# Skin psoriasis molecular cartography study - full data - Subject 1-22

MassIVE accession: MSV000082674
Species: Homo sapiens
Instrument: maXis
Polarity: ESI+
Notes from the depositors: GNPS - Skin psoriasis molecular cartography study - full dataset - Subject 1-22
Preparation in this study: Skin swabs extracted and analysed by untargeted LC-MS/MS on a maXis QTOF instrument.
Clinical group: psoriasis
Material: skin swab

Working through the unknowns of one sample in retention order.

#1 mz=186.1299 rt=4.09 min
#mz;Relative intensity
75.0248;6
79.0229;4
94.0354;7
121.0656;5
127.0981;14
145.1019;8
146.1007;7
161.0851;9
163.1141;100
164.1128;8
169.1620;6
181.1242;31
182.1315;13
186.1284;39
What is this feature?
Fragments with one fitting formula: 145.1019 C11H13+.

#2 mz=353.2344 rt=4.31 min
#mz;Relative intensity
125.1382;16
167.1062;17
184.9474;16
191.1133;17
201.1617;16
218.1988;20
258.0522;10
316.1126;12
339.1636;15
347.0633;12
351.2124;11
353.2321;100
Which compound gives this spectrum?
Ion formula probably C20H33O5+. This scan alone may not settle the call.

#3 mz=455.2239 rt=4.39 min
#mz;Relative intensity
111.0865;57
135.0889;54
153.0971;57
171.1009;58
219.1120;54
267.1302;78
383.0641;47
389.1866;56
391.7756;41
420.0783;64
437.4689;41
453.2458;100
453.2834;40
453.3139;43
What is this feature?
Ion formula probably C21H36NaO9+. Another ion of the same compound would help confirm this.

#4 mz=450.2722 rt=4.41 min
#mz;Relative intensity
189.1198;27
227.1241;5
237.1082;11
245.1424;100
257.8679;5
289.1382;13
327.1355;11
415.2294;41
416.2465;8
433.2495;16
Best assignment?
Ion formula C21H40NO9+; adduct and structure open. Likely class: Glycerolipids. This scan alone may not settle the call. Estimated probability 0.94.
Assigned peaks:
- m/z 245.1424 C15H19NO2+•
- m/z 415.2294 C21H35O8+ (loss of H2O + NH3)

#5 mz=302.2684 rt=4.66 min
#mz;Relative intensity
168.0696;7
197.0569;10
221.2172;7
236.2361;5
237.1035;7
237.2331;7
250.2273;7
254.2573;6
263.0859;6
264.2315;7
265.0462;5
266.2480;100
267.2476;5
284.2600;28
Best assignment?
A weak lead: SPB 17:1;O3, C17H35NO3, [M+H]+. Estimated probability 0.63.
Assigned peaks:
- m/z 236.2361 C16H30N+ (loss of CH6O3)
- m/z 266.2480 C17H32NO+ (loss of 2 H2O)
- m/z 284.2600 C17H34NO2+ (loss of H2O)

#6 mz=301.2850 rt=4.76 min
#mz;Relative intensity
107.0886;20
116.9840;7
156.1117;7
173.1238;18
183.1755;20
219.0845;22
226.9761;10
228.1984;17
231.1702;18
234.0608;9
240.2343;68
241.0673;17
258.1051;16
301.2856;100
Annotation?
Ion formula C17H37N2O2+; adduct and structure open. This scan alone may not settle the call.

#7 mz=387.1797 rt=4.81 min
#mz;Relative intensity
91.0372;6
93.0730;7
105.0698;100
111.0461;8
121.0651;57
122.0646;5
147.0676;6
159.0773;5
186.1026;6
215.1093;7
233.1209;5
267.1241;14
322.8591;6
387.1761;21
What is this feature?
Ion formula probably C22H27O6+. Estimated probability 0.57.
Structure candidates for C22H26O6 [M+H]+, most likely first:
- Cc1ccc(C2OC3COC(c4ccc(C)cc4)OC3C(C(O)CO)O2)cc1: 38%
- Cc1ccc(C2OCC(C(O)C(O)C3COC(c4ccc(C)cc4)O3)O2)cc1: 4%
- something else: 58%
Assigned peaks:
- m/z 105.0698 C8H9+
- m/z 121.0651 C8H9O+
- m/z 267.1241 C14H19O5+
- m/z 387.1761 C22H27O6+ (precursor)

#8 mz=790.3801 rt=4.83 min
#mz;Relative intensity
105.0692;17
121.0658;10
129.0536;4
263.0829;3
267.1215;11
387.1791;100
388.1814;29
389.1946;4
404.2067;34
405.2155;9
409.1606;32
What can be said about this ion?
Ion formula probably C44H56NO12+. Another ion of the same compound would help confirm this. Estimated probability 0.70.
Assigned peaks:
- m/z 105.0692 C8H9+
- m/z 121.0658 C8H9O+
- m/z 267.1215 C14H19O5+
- m/z 387.1791 C22H27O6+
- m/z 404.2067 C22H30NO6+
- m/z 409.1606 C31H21O+

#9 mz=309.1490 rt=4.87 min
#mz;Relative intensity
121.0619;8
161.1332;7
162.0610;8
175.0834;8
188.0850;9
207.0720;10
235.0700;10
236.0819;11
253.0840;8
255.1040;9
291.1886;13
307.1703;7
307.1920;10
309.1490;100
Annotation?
Ion formula C20H21O3+; adduct and structure open. This scan alone may not settle the call.

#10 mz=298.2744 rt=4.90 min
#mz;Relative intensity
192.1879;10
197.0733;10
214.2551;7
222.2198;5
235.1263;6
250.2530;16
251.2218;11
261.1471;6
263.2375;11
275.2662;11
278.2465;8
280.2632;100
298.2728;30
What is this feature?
A weak lead: SPB 18:2;O2, C18H35NO2, [M+H]+. Estimated probability 0.60.
Assigned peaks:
- m/z 222.2198 C15H28N+ (loss of C3H8O2)
- m/z 250.2530 C17H32N+ (loss of CH4O2)
- m/z 263.2375 C18H31O+ (loss of H2O + NH3)
- m/z 280.2632 C18H34NO+ (loss of H2O)
- m/z 298.2728 C18H36NO2+ (precursor)

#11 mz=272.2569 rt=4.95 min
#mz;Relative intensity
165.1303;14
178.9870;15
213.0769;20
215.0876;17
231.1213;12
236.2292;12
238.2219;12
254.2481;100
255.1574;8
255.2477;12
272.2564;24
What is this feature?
Ion formula probably C16H34NO2+.

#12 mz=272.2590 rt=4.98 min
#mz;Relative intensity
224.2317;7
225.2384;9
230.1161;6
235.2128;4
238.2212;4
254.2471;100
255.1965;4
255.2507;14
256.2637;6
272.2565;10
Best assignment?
Ion formula C16H34NO2+; adduct and structure open. This scan alone may not settle the call. Estimated probability 0.95.
Structure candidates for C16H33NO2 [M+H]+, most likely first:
- 3-dehydrohexadecasphinganine, CCCCCCCCCCCCCC(=O)C(N)CO: 18%
- N-decyl-5-hydroxyhexanamide, CCCCCCCCCCNC(=O)CCCC(C)O: 8%
- something else: 74%
Assigned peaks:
- m/z 254.2471 C16H32NO+ (loss of H2O)
- m/z 272.2565 C16H34NO2+ (precursor)

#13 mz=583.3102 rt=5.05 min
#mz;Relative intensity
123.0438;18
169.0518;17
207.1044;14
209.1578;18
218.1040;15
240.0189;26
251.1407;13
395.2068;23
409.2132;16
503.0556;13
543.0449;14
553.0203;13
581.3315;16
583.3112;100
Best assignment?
Ion formula C28H48NaO11+; adduct and structure open. Another ion of the same compound would help confirm this.

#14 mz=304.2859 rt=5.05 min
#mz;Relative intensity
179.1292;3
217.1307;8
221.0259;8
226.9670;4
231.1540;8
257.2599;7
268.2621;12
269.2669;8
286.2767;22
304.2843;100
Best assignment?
Ion formula probably C17H38NO3+.

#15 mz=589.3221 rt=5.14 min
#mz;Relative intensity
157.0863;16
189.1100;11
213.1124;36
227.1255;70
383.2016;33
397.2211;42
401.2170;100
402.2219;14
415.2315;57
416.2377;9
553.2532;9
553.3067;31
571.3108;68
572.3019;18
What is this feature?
Ion formula probably C29H49O12+.
Assigned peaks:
- m/z 157.0863 C8H13O3+
- m/z 213.1124 C11H17O4+
- m/z 397.2211 C21H33O7+
- m/z 401.2170 C20H33O8+
- m/z 415.2315 C21H35O8+
- m/z 571.3108 C29H47O11+ (loss of H2O)

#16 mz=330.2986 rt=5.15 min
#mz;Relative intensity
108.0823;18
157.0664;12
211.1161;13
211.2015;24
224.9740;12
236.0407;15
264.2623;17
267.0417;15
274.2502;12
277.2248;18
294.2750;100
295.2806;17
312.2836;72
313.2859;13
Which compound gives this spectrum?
Ion formula C19H40NO3+; adduct and structure open. This scan alone may not settle the call.

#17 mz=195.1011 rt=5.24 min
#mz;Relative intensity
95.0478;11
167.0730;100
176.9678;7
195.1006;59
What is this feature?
Ion formula probably C11H15O3+.

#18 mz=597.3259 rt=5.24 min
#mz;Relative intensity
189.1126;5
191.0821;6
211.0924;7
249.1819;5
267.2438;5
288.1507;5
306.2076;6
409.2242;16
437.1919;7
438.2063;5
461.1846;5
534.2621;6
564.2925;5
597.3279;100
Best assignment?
Ion formula probably C29H50NaO11+. This scan alone may not settle the call. Estimated probability 0.67.
Assigned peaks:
- m/z 189.1126 C9H17O4+
- m/z 211.0924 C9H16NaO4+
- m/z 249.1819 C14H26NaO2+
- m/z 288.1507 C21H20O+•
- m/z 409.2242 C22H33O7+
- m/z 597.3279 C29H50NaO11+ (precursor)

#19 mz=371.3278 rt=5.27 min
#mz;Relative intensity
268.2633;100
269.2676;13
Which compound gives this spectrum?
Ion formula probably C21H43N2O3+. Estimated probability 0.77.
Assigned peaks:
- m/z 268.2633 C17H34NO+

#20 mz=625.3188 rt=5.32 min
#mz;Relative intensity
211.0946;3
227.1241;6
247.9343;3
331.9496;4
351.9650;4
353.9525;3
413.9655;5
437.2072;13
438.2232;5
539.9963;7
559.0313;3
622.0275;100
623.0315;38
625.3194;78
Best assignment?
Ion formula probably C30H50NaO12+. This scan alone may not settle the call. Much of the strong signal is not assigned to this ion.

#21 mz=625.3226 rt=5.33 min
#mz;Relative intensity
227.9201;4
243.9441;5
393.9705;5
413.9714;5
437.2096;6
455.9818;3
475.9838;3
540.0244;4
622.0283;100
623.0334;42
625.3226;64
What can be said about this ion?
Ion formula probably C30H50NaO12+. This scan alone may not settle the call. Much of the strong signal is not assigned to this ion.

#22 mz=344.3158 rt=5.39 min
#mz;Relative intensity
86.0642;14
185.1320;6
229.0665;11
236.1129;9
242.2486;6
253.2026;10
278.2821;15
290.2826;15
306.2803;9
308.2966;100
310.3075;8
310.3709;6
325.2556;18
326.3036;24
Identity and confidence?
Ion C20H42NO3+, likely [M+H]+ of C20H41NO3; structure open. Estimated probability 0.80.
Assigned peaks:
- m/z 242.2486 C15H32NO+
- m/z 278.2821 C19H36N+ (loss of CH6O3)
- m/z 290.2826 C20H36N+ (loss of 3 H2O)
- m/z 308.2966 C20H38NO+ (loss of 2 H2O)
- m/z 326.3036 C20H40NO2+ (loss of H2O)

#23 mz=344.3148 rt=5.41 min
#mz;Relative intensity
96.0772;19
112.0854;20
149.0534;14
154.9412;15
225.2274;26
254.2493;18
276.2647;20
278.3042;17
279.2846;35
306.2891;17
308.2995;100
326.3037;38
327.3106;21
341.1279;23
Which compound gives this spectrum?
Ion formula C20H42NO3+; adduct and structure open. Much of the strong signal is not assigned to this ion.

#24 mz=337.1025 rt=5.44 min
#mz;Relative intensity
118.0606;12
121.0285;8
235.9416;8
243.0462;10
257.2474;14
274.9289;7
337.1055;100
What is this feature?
Ion formula probably C18H18NaO5+. Another ion of the same compound would help confirm this.

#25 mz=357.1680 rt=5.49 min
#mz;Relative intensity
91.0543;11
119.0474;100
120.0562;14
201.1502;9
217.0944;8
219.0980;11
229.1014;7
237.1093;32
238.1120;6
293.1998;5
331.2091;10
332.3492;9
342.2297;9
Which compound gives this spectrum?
Ion formula probably C21H25O5+. This scan alone may not settle the call. Much of the strong signal is not assigned to this ion.

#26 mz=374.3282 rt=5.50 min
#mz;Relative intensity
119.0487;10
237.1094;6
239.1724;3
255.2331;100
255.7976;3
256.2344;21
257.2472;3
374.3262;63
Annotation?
[M]+ of C21H44NO4; a weak lead is bis(2-hydroxyethyl)-methyl-(2-tetradecanoyloxyethyl)azanium, CCCCCCCCCCCCCC(=O)OCC[N+](C)(CCO)CCO or something close to it. Estimated probability 0.56.
Structure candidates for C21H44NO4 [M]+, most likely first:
- bis(2-hydroxyethyl)-methyl-(2-tetradecanoyloxyethyl)azanium, CCCCCCCCCCCCCC(=O)OCC[N+](C)(CCO)CCO: 56%
- something else: 44%
Assigned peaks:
- m/z 119.0487 C8H7O+
- m/z 255.2331 C16H31O2+
- m/z 374.3262 C21H44NO4+ (precursor)

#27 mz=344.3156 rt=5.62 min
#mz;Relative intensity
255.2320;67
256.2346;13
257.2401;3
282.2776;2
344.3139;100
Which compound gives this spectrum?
Ion formula C20H42NO3+; adduct and structure open. This scan alone may not settle the call. Estimated probability 0.97.
Assigned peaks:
- m/z 255.2320 C16H31O2+ (loss of C4H11NO)
- m/z 344.3139 C20H42NO3+ (precursor)

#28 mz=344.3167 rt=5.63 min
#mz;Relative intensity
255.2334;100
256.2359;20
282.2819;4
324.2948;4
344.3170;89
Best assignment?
Ion formula C20H42NO3+; adduct and structure open. This scan alone may not settle the call. Estimated probability 0.97.
Assigned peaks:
- m/z 255.2334 C16H31O2+ (loss of C4H11NO)
- m/z 344.3170 C20H42NO3+ (precursor)

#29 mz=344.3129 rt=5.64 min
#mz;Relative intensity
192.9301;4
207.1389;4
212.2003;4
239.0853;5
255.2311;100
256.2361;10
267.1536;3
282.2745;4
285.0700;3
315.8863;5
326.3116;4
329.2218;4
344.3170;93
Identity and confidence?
Ion formula C20H42NO3+; adduct and structure open. This scan alone may not settle the call. Estimated probability 0.93.
Assigned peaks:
- m/z 255.2311 C16H31O2+ (loss of C4H11NO)
- m/z 344.3170 C20H42NO3+ (precursor)
